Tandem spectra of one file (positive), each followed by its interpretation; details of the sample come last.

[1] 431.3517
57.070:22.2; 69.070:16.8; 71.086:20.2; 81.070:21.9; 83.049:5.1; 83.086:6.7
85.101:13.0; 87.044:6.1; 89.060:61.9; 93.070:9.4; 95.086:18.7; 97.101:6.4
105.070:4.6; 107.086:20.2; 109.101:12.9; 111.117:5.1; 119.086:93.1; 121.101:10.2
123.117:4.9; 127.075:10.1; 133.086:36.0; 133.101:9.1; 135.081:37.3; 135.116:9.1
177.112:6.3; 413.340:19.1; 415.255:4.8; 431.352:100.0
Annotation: Ion C28H47O3+, likely [M+H]+ of C28H46O3; structure open. Observed at 338 s.
Fragment ions: 57.070 C4H9+ | 69.070 C5H9+ | 71.086 C5H11+ | 81.070 C6H9+ | 83.049 C5H7O+ | 83.086 C6H11+ | 85.101 C6H13+ | 87.044 C4H7O2+ | 93.070 C7H9+ | 95.086 C7H11+ | 97.101 C7H13+ | 105.070 C8H9+ | 107.086 C8H11+ | 109.101 C8H13+ | 111.117 C8H15+ | 119.086 C9H11+ | 121.101 C9H13+ | 123.117 C9H15+ | 127.075 C7H11O2+ | 133.101 C10H13+ | 135.081 C9H11O+ | 135.116 C10H15+ | 413.340 C28H45O2+ loss of H2O | 431.352 C28H47O3+ (precursor)

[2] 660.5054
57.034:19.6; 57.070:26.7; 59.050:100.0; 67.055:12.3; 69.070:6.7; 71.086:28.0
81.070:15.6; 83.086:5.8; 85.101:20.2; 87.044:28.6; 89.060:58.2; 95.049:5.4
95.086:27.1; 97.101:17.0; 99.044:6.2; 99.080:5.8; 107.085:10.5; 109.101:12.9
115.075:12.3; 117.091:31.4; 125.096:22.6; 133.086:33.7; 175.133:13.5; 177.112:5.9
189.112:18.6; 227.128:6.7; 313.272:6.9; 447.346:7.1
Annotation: Tentative composition C36H70NO9+. Observed at 338 s.
Fragment ions: 57.034 C3H5O+ | 57.070 C4H9+ | 59.050 C3H7O+ | 67.055 C5H7+ | 69.070 C5H9+ | 71.086 C5H11+ | 81.070 C6H9+ | 83.086 C6H11+ | 85.101 C6H13+ | 87.044 C4H7O2+ | 95.049 C6H7O+ | 95.086 C7H11+ | 97.101 C7H13+ | 99.044 C5H7O2+ | 99.080 C6H11O+ | 107.085 C8H11+ | 109.101 C8H13+ | 115.075 C6H11O2+ | 117.091 C6H13O2+ | 125.096 C8H13O+ | 175.133 C9H19O3+ | 189.112 C9H17O4+ | 227.128 C12H19O4+ | 313.272 C19H37O3+

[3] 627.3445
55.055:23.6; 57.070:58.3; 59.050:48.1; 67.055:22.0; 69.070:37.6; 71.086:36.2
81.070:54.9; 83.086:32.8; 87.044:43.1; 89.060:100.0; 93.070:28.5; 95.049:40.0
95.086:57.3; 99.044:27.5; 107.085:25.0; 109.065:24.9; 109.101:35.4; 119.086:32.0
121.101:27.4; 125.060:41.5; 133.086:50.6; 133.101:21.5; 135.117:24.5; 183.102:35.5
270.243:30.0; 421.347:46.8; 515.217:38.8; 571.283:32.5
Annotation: Ion C36H52O7P+, likely [M+H]+ of C36H51O7P; structure open. A better scan would help confirm this. Observed at 338 s.
Fragment ions: 55.055 C4H7+ | 57.070 C4H9+ | 59.050 C3H7O+ | 67.055 C5H7+ | 69.070 C5H9+ | 71.086 C5H11+ | 81.070 C6H9+ | 83.086 C6H11+ | 87.044 C4H7O2+ | 93.070 C7H9+ | 95.049 C6H7O+ | 95.086 C7H11+ | 99.044 C5H7O2+ | 107.085 C8H11+ | 109.065 C7H9O+ | 109.101 C8H13+ | 119.086 C9H11+ | 121.101 C9H13+ | 125.060 C7H9O2+ | 133.101 C10H13+ | 135.117 C10H15+ | 183.102 C10H15O3+ | 515.217 C28H36O7P+ loss of C8H16 | 571.283 C32H44O7P+ loss of C4H8

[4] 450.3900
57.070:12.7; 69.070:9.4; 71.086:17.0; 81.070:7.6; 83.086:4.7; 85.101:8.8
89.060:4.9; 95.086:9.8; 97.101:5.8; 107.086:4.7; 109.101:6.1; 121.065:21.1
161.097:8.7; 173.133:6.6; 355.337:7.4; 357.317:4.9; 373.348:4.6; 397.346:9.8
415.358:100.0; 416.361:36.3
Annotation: Fragments with one fitting formula: 173.133 C13H17+, 109.101 C8H13+, 97.101 C7H13+, 95.086 C7H11+, 85.101 C6H13+, 81.070 C6H9+, 71.086 C5H11+, 69.070 C5H9+, 57.070 C4H9+. Formula: undetermined. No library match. Observed at 339 s.

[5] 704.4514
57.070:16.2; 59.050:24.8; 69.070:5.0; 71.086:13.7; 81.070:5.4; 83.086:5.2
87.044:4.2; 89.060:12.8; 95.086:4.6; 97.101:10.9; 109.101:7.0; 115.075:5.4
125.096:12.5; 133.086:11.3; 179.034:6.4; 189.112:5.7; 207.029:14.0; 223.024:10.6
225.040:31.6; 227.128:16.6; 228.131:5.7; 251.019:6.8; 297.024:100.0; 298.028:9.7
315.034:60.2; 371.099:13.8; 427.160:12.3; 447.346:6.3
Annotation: Fragments with one fitting formula: 109.101 C8H13+, 97.101 C7H13+, 89.060 C4H9O2+, 83.086 C6H11+, 81.070 C6H9+, 71.086 C5H11+, 69.070 C5H9+, 59.050 C3H7O+, 57.070 C4H9+. Candidate ion formulas, none certain: C36H67NO10P+ 0.24. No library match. Observed at 339 s.

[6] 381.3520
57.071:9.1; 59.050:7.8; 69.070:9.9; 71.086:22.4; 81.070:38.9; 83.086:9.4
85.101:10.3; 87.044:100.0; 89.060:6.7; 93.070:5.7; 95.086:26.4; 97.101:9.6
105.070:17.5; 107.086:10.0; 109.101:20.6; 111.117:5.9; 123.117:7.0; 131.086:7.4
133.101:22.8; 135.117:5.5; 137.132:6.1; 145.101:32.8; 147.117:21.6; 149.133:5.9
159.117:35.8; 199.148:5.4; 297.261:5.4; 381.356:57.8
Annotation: Fragments with one fitting formula: 159.117 C12H15+, 149.133 C11H17+, 147.117 C11H15+, 145.101 C11H13+, 137.132 C10H17+, 135.117 C10H15+, 133.101 C10H13+, 131.086 C10H11+, 123.117 C9H15+, 111.117 C8H15+, 109.101 C8H13+, 107.086 C8H11+, 105.070 C8H9+, 97.101 C7H13+, 95.086 C7H11+, 93.070 C7H9+, 89.060 C4H9O2+, 87.044 C4H7O2+, 85.101 C6H13+, 83.086 C6H11+, 81.070 C6H9+, 71.086 C5H11+, 69.070 C5H9+, 59.050 C3H7O+, 57.071 C4H9+. Formula: undetermined. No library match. Observed at 341 s.

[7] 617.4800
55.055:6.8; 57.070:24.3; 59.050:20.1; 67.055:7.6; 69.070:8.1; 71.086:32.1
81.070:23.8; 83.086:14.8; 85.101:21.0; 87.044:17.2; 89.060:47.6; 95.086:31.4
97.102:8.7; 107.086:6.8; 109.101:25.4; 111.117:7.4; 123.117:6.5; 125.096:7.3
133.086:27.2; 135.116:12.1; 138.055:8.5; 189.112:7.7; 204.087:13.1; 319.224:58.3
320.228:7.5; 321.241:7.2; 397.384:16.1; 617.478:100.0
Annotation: Tentative composition C36H66NaO6+. Observed at 341 s.
Fragment ions: 55.055 C4H7+ | 57.070 C4H9+ | 59.050 C3H7O+ | 67.055 C5H7+ | 69.070 C5H9+ | 71.086 C5H11+ | 81.070 C6H9+ | 83.086 C6H11+ | 85.101 C6H13+ | 87.044 C4H7O2+ | 95.086 C7H11+ | 97.102 C7H13+ | 107.086 C8H11+ | 109.101 C8H13+ | 111.117 C8H15+ | 123.117 C9H15+ | 125.096 C8H13O+ | 135.116 C10H15+ | 189.112 C9H17O4+ | 319.224 C18H32NaO3+ | 397.384 C29H49+ | 617.478 C36H66NaO6+ (precursor)

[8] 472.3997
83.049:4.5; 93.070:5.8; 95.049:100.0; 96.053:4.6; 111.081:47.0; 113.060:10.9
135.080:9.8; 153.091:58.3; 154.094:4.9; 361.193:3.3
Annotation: Ion C27H54NO5+, likely [M+NH4]+ of C27H50O5; structure open. A better scan would help confirm this. Observed at 342 s.
Fragment ions: 83.049 C5H7O+ | 93.070 C7H9+ | 95.049 C6H7O+ | 111.081 C7H11O+ | 113.060 C6H9O2+ | 135.080 C9H11O+ | 153.091 C9H13O2+

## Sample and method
Source: Homo sapiens
Mass spectrometer: Q Exactive
Study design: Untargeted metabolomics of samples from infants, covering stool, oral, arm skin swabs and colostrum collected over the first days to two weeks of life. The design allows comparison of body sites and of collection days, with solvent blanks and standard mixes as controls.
Extract: ethanol-water (9:1)
Method: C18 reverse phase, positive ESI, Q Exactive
Material: feces
Time: day 4
Repository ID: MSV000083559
